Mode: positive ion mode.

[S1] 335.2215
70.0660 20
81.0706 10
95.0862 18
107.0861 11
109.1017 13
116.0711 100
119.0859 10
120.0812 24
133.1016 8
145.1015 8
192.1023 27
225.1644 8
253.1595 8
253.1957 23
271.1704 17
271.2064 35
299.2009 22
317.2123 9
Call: Precursor loses 2 H2O to 299.2009, CH2O2 + H2O to 271.2064. Fragments with one fitting formula: 145.1015 C11H13+, 133.1016 C10H13+, 120.0812 C8H10N+, 119.0859 C9H11+, 116.0711 C5H10NO2+, 109.1017 C8H13+, 107.0861 C8H11+, 95.0862 C7H11+, 81.0706 C6H9+, 70.0660 C4H8N+. Possible markers: 120.0812 (phenylalanine immonium), 70.0660 (proline immonium). Eluted at 11.1 min.

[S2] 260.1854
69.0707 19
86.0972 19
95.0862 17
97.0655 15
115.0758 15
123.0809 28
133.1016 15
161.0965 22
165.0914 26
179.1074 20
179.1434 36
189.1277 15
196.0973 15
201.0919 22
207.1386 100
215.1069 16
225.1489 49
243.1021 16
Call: Tentative composition C13H26NO4+. Estimated probability 0.81. Eluted at 11.1 min.
Peak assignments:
- 69.0707: C5H9+ (C8H17NO4 lost)
- 86.0972: C5H12N+ (C8H14O4 lost)
- 95.0862: C7H11+ (C6H15NO4 lost)
- 97.0655: C6H9O+ (C7H17NO3 lost)
- 115.0758: C6H11O2+ (C7H15NO2 lost)
- 123.0809: C8H11O+ (C5H15NO3 lost)
- 133.1016: C10H13+ (C3H13NO4 lost)
- 161.0965: C11H13O+ (C2H13NO3 lost)
- 165.0914: C10H13O2+ (C3H13NO2 lost)
- 179.1074: C11H15O2+ (C2H11NO2 lost)
- 179.1434: C12H19O+ (CH7NO3 lost)
- 189.1277: C13H17O+ (H9NO3 lost)
- 207.1386: C13H19O2+ (2 H2O + NH3 lost)
- 225.1489: C13H21O3+ (H2O + NH3 lost)

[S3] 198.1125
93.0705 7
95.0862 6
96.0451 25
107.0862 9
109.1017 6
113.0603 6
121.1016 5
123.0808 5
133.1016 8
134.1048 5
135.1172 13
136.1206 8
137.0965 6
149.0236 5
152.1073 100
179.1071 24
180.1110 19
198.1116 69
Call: Tentative formulas, best first: C10H16NO3+ 0.87. The first would be C10H15NO3 as [M+H]+. Under C10H16NO3+: peaks explained: 152.1073 C9H14NO+, 137.0965 C9H13O+, 123.0808 C8H11O+, 121.1016 C9H13+, 113.0603 C6H9O2+, 109.1017 C8H13+, 107.0862 C8H11+, 96.0451 C5H6NO+, 95.0862 C7H11+, 93.0705 C7H9+. Precursor loses CH2O2 to 152.1073. Eluted at 11.2 min.

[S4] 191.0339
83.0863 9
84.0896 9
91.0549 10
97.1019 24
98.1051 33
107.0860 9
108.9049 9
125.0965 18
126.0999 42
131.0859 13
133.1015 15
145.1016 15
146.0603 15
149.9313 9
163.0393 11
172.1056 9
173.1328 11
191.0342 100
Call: Tentative composition C10H7O4+. This scan alone may not settle the call. Much of the strong signal is not assigned to this ion. Eluted at 11.3 min.

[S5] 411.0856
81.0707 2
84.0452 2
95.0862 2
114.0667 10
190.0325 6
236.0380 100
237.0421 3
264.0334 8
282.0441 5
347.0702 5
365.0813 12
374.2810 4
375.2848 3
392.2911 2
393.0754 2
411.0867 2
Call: Precursor loses CH2O2 to 365.0813. Fragments with one fitting formula: 114.0667 C4H8N3O+. Eluted at 11.3 min.

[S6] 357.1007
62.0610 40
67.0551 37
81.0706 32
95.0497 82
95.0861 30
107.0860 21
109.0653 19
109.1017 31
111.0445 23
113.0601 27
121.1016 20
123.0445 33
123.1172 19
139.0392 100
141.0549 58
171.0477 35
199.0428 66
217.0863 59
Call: Tentative formulas, best first: C18H18N2O4P+ 0.28. Fragments with one fitting formula: 123.1172 C9H15+, 121.1016 C9H13+, 109.1017 C8H13+, 109.0653 C7H9O+, 107.0860 C8H11+, 95.0861 C7H11+, 95.0497 C6H7O+, 81.0706 C6H9+, 67.0551 C5H7+, 62.0610 C2H8NO+. Eluted at 11.8 min.

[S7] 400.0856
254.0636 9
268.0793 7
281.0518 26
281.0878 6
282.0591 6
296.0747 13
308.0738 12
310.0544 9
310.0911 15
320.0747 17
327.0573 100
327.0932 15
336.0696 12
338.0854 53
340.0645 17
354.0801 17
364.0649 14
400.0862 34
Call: Precursor loses 2 H2O to 364.0649, CH2O2 to 354.0801, C2H4O2 to 340.0645, CH2O2 + H2O to 336.0696. Eluted at 12.3 min.

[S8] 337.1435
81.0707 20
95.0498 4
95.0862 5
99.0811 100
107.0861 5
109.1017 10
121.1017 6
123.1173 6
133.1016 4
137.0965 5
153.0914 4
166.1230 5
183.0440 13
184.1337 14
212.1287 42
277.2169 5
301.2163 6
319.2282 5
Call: Tentative formulas, best first: C13H25N2O6S+ 0.22. Fragments with one fitting formula: 123.1173 C9H15+, 121.1017 C9H13+, 109.1017 C8H13+, 107.0861 C8H11+, 99.0811 C6H11O+, 95.0862 C7H11+, 81.0707 C6H9+. Eluted at 12.6 min.

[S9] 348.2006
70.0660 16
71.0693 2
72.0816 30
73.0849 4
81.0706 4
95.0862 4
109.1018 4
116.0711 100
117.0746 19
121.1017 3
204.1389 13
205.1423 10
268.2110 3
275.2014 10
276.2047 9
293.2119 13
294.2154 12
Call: Ion C19H27N2O4+, likely [M+H]+ of C19H26N2O4; structure open. What was isolated is the M+1 isotope of that ion. Estimated probability 0.81. Eluted at 12.8 min.

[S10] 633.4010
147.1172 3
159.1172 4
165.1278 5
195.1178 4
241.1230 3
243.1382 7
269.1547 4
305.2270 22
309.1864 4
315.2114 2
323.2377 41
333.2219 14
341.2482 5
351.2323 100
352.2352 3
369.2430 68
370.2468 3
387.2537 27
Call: Tentative composition C36H57O9+. Estimated probability 0.85. Eluted at 13.0 min.
Peak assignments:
- 165.1278: C11H17O+
- 195.1178: C15H15+
- 243.1382: C16H19O2+
- 269.1547: C18H21O2+
- 305.2270: C23H29+
- 309.1864: C21H25O2+
- 323.2377: C23H31O+
- 333.2219: C24H29O+
- 341.2482: C23H33O2+
- 351.2323: C24H31O2+
- 369.2430: C24H33O3+
- 387.2537: C24H35O4+

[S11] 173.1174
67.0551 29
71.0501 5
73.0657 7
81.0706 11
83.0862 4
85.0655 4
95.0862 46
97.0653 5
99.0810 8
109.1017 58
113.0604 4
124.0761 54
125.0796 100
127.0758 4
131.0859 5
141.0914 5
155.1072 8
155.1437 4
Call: Ion C9H17O3+, likely [M+H]+ of C9H16O3; structure open. Eluted at 13.2 min.

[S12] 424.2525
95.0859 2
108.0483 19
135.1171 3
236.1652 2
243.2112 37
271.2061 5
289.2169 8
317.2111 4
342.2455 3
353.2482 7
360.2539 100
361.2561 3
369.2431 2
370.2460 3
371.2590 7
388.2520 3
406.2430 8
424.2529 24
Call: Ion C23H38NO4S+, likely [M+H]+ of C23H37NO4S; structure open. Estimated probability 0.73. Eluted at 13.3 min.
Peak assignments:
- 108.0483: C3H10NOS+
- 243.2112: C18H27+ (C5H11NO4S lost)
- 271.2061: C19H27O+ (C4H11NO3S lost)
- 289.2169: C19H29O2+ (C4H9NO2S lost)
- 360.2539: C22H34NO3+ (CH4OS lost)
- 406.2430: C23H36NO3S+ (H2O lost)
- 424.2529: precursor

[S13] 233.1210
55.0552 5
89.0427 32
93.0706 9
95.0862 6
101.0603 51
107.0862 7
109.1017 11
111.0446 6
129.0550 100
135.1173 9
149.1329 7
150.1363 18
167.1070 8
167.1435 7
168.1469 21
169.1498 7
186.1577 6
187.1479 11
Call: Tentative formulas, best first: C11H21O3S+ 0.46. Fragments with one fitting formula: 109.1017 C8H13+, 101.0603 C5H9O2+, 95.0862 C7H11+. Eluted at 13.4 min.

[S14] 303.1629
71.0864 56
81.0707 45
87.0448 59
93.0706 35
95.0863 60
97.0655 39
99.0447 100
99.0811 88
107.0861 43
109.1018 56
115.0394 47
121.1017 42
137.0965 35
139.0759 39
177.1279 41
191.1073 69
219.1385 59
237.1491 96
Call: Tentative formulas, best first: C15H27O4S+ 0.86. The first would be C15H26O4S as [M+H]+. Under C15H27O4S+: fragment formulas: 237.1491 C14H21O3+, 219.1385 C14H19O2+, 191.1073 C12H15O2+, 177.1279 C12H17O+, 139.0759 C8H11O2+, 137.0965 C9H13O+, 121.1017 C9H13+, 115.0394 C5H7O3+, 109.1018 C8H13+, 107.0861 C8H11+, 99.0811 C6H11O+, 99.0447 C5H7O2+, 97.0655 C6H9O+, 95.0863 C7H11+, 93.0706 C7H9+, 87.0448 C4H7O2+, 81.0707 C6H9+, 71.0864 C5H11+. Eluted at 13.7 min.

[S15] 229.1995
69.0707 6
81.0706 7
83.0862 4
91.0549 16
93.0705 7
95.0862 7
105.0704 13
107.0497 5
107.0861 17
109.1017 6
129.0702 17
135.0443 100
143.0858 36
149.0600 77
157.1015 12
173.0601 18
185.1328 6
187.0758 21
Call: Fragments with one fitting formula: 69.0707 C5H9+. Eluted at 14.1 min.

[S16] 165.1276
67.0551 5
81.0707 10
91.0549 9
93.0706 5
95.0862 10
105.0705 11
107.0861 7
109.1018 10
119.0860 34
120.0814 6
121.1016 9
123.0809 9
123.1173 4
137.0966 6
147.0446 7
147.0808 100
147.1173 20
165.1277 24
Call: The ion is C11H17O+. Eluted at 14.3 min.

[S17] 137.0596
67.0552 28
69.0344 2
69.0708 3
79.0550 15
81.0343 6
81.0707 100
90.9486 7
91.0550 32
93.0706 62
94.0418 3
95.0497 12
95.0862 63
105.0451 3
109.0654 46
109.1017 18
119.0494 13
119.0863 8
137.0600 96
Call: Ion C8H9O2+, likely [M+H]+ of C8H8O2; structure open. Estimated probability 0.81. Eluted at 14.4 min.
Peak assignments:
- 67.0552: C5H7+ (C3H2O2 lost)
- 79.0550: C6H7+ (C2H2O2 lost)
- 81.0343: C5H5O+ (C3H4O lost)
- 81.0707: C6H9+ (C2O2 lost)
- 91.0550: C7H7+ (CH2O2 lost)
- 93.0706: C7H9+ (CO2 lost)
- 95.0497: C6H7O+ (C2H2O lost)
- 109.0654: C7H9O+ (CO lost)
- 119.0494: C8H7O+ (H2O lost)
- 137.0600: precursor
Possible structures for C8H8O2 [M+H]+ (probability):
- 9% Phenylacetic acid, O=C(O)Cc1ccccc1
- 4% 4-Hydroxyphenylacetaldehyde, O=CCc1ccc(O)cc1
- 87% not listed

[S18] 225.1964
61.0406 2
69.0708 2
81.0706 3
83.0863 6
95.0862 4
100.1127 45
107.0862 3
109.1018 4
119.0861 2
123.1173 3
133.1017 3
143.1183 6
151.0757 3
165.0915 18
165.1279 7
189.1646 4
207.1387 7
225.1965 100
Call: Tentatively Dicyclohexylurea, O=C(NC1CCCCC1)NC1CCCCC1 (C13H24N2O, [M+H]+). Estimated probability 0.69. Eluted at 14.7 min.
Peak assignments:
- 69.0708: C5H9+ (C8H16N2O lost)
- 81.0706: C6H9+ (C7H16N2O lost)
- 83.0863: C6H11+ (C7H14N2O lost)
- 95.0862: C7H11+ (C6H14N2O lost)
- 100.1127: C6H14N+ (C7H11NO lost)
- 107.0862: C8H11+ (C5H14N2O lost)
- 109.1018: C8H13+ (C5H12N2O lost)
- 119.0861: C9H11+ (C4H14N2O lost)
- 123.1173: C9H15+ (C4H10N2O lost)
- 133.1017: C10H13+ (C3H12N2O lost)
- 143.1183: C7H15N2O+ (C6H10 lost)
- 165.1279: C11H17O+ (C2H8N2 lost)
- 225.1965: precursor
Possible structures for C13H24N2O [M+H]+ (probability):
- 69% Dicyclohexylurea, O=C(NC1CCCCC1)NC1CCCCC1
- 31% not listed

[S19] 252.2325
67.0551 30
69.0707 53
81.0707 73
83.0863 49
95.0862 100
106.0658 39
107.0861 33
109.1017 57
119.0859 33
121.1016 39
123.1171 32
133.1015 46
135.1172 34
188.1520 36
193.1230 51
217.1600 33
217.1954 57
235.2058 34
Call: A weak lead: FA 16:2 amide, C16H29NO, [M+H]+. Estimated probability 0.52. Eluted at 14.9 min.
Peak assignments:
- 67.0551: C5H7+ (C11H23NO lost)
- 69.0707: C5H9+ (C11H21NO lost)
- 81.0707: C6H9+ (C10H21NO lost)
- 83.0863: C6H11+ (C10H19NO lost)
- 95.0862: C7H11+ (C9H19NO lost)
- 106.0658: C7H8N+ (C9H22O lost)
- 107.0861: C8H11+ (C8H19NO lost)
- 109.1017: C8H13+ (C8H17NO lost)
- 119.0859: C9H11+ (C7H19NO lost)
- 121.1016: C9H13+ (C7H17NO lost)
- 123.1171: C9H15+ (C7H15NO lost)
- 133.1015: C10H13+ (C6H17NO lost)
- 135.1172: C10H15+ (C6H15NO lost)
- 217.1954: C16H25+ (H2O + NH3 lost)
- 235.2058: C16H27O+ (NH3 lost)

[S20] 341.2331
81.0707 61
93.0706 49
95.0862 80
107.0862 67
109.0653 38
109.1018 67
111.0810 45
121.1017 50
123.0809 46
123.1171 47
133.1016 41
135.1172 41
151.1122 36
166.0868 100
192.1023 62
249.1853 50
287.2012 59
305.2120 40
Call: The ion is C19H33O5+. This scan alone may not settle the call. Estimated probability 0.96. Eluted at 15.2 min.
Peak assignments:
- 81.0707: C6H9+
- 93.0706: C7H9+
- 95.0862: C7H11+
- 107.0862: C8H11+
- 109.0653: C7H9O+
- 109.1018: C8H13+
- 111.0810: C7H11O+
- 121.1017: C9H13+
- 123.0809: C8H11O+
- 123.1171: C9H15+
- 133.1016: C10H13+
- 135.1172: C10H15+
- 151.1122: C10H15O+ (C9H18O4 lost)
- 249.1853: C16H25O2+ (C3H8O3 lost)
- 287.2012: C19H27O2+ (3 H2O lost)
- 305.2120: C19H29O3+ (2 H2O lost)

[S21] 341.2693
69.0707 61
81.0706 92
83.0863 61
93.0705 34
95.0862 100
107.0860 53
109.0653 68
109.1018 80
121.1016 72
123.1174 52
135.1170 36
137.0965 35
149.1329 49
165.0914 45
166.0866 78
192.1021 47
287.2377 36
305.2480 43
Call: Ion C20H37O4+, likely [M+H]+ of C20H36O4; structure open. Estimated probability 0.84. Eluted at 15.5 min.
Peak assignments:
- 69.0707: C5H9+
- 81.0706: C6H9+
- 83.0863: C6H11+
- 93.0705: C7H9+
- 95.0862: C7H11+
- 107.0860: C8H11+
- 109.0653: C7H9O+
- 109.1018: C8H13+
- 121.1016: C9H13+
- 123.1174: C9H15+
- 135.1170: C10H15+
- 137.0965: C9H13O+
- 149.1329: C11H17+ (C9H20O4 lost)
- 165.0914: C10H13O2+ (C10H24O2 lost)
- 287.2377: C20H31O+ (3 H2O lost)
- 305.2480: C20H33O2+ (2 H2O lost)

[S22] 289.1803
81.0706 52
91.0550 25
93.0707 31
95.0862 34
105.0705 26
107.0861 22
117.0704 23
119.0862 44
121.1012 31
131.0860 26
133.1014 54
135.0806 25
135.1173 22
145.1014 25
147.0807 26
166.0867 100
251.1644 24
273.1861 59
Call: Tentative composition C18H25O3+. Estimated probability 0.53. Eluted at 15.9 min.
Peak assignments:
- 81.0706: C6H9+
- 91.0550: C7H7+ (C11H18O3 lost)
- 93.0707: C7H9+ (C11H16O3 lost)
- 95.0862: C7H11+ (C11H14O3 lost)
- 105.0705: C8H9+ (C10H16O3 lost)
- 107.0861: C8H11+ (C10H14O3 lost)
- 117.0704: C9H9+ (C9H16O3 lost)
- 119.0862: C9H11+ (C9H14O3 lost)
- 121.1012: C9H13+ (C9H12O3 lost)
- 131.0860: C10H11+ (C8H14O3 lost)
- 133.1014: C10H13+ (C8H12O3 lost)
- 135.0806: C9H11O+ (C9H14O2 lost)
- 135.1173: C10H15+ (C8H10O3 lost)
- 145.1014: C11H13+ (C7H12O3 lost)
- 147.0807: C10H11O+ (C8H14O2 lost)
- 251.1644: C15H23O3+ (C3H2 lost)

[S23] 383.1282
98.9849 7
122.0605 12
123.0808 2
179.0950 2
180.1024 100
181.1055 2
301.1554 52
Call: Tentative formulas, best first: C17H23N2O6S+ 0.58. The first would be C17H22N2O6S as [M+H]+. Under C17H23N2O6S+: fragments: 301.1554 C17H21N2O3+, 180.1024 C10H14NO2+, 122.0605 C7H8NO+. Eluted at 16.4 min.

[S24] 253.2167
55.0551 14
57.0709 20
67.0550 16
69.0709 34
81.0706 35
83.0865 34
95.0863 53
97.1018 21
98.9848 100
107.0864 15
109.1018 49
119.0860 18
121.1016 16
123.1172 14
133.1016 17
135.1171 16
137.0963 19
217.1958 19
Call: The ion is C16H29O2+. Estimated probability 1.00. Eluted at 16.4 min.
Peak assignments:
- 55.0551: C4H7+ (C12H22O2 lost)
- 57.0709: C4H9+ (C12H20O2 lost)
- 67.0550: C5H7+ (C11H22O2 lost)
- 69.0709: C5H9+ (C11H20O2 lost)
- 81.0706: C6H9+ (C10H20O2 lost)
- 83.0865: C6H11+ (C10H18O2 lost)
- 95.0863: C7H11+ (C9H18O2 lost)
- 97.1018: C7H13+ (C9H16O2 lost)
- 107.0864: C8H11+ (C8H18O2 lost)
- 109.1018: C8H13+ (C8H16O2 lost)
- 119.0860: C9H11+ (C7H18O2 lost)
- 121.1016: C9H13+ (C7H16O2 lost)
- 123.1172: C9H15+ (C7H14O2 lost)
- 133.1016: C10H13+ (C6H16O2 lost)
- 135.1171: C10H15+ (C6H14O2 lost)
- 137.0963: C9H13O+ (C7H16O lost)
- 217.1958: C16H25+ (2 H2O lost)

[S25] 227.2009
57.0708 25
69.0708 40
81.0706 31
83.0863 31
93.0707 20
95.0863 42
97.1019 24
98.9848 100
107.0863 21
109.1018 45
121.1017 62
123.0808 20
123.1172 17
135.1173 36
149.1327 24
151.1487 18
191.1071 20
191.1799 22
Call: Ion C14H27O2+, likely [M+H]+ of C14H26O2; structure open. Class: Fatty Acyls. Estimated probability 0.94. Eluted at 16.5 min.
Peak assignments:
- 57.0708: C4H9+ (C10H18O2 lost)
- 69.0708: C5H9+ (C9H18O2 lost)
- 81.0706: C6H9+ (C8H18O2 lost)
- 83.0863: C6H11+ (C8H16O2 lost)
- 93.0707: C7H9+ (C7H18O2 lost)
- 95.0863: C7H11+ (C7H16O2 lost)
- 97.1019: C7H13+ (C7H14O2 lost)
- 107.0863: C8H11+ (C6H16O2 lost)
- 109.1018: C8H13+ (C6H14O2 lost)
- 121.1017: C9H13+ (C5H14O2 lost)
- 123.0808: C8H11O+ (C6H16O lost)
- 123.1172: C9H15+ (C5H12O2 lost)
- 149.1327: C11H17+ (C3H10O2 lost)
- 151.1487: C11H19+ (C3H8O2 lost)
- 191.1799: C14H23+ (2 H2O lost)

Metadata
Organism: Mus musculus
MS platform: Q-Exactive
Preparation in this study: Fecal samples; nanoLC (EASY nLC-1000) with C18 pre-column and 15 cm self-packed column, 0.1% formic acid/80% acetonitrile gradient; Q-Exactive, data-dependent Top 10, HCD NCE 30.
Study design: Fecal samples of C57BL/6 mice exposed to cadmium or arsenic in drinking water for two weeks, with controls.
Medium: drinking water
Strain: C57BL/6
Material: feces
Method: nanoLC Q-Exactive positive DDA
Time: 2 weeks exposure
Dataset: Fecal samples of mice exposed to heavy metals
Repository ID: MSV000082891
